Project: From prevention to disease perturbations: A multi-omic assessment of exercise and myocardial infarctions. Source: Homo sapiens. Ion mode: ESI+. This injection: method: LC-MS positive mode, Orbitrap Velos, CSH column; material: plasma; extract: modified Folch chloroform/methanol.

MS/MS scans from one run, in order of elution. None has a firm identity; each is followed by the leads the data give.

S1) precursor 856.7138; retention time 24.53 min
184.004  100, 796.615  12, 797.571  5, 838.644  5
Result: Tentative composition C50H99NO7P+. A better scan would help confirm this.

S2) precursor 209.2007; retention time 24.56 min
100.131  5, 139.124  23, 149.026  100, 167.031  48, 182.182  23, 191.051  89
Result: Ion formula C13H25N2+; adduct and structure open. A better scan would help confirm this. Some main peaks are unassigned, so the spectrum may be mixed.

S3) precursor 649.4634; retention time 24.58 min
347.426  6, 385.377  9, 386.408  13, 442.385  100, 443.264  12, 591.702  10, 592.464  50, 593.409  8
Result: Tentative composition C42H64O3P+. The selected precursor is its M+2 isotope peak.
